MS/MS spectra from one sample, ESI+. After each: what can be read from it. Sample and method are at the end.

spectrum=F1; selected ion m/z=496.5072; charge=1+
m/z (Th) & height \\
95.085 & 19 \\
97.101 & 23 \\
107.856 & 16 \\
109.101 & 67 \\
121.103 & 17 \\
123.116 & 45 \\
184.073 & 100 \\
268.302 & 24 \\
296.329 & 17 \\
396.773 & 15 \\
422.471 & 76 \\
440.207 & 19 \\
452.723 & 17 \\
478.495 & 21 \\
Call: By mass alone: 123.116 C9H15+, 109.101 C8H13+, 97.101 C7H13+, 95.085 C7H11+. RT = 3523 s

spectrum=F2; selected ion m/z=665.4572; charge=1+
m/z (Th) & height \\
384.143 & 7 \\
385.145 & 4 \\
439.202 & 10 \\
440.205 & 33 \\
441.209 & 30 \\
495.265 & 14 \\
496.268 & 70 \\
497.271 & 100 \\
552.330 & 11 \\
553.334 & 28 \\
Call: Tentative composition C42H64O4P+. The selected precursor is its M+2 isotope peak. RT = 3549 s

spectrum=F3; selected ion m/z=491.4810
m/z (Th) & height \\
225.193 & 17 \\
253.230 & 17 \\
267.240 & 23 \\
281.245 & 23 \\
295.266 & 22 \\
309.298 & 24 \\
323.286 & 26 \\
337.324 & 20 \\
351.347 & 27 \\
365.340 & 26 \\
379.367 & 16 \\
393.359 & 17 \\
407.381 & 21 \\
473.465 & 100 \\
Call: Tentative composition C33H63O2+. A better scan would help confirm this. Some main peaks are unassigned, so the spectrum may be mixed. RT = 3527 s

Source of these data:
Organism or sample type: Homo sapiens
MS platform: LTQ Orbitrap Velos
Sample: treatment: icMERS-CoV infection; extract: MPLEx chloroform phase (lipids); method: lipidomics, positive mode, HSS T3 column, LTQ Orbitrap Velos; material: primary human microvascular endothelial cells; time: 24 h
Title: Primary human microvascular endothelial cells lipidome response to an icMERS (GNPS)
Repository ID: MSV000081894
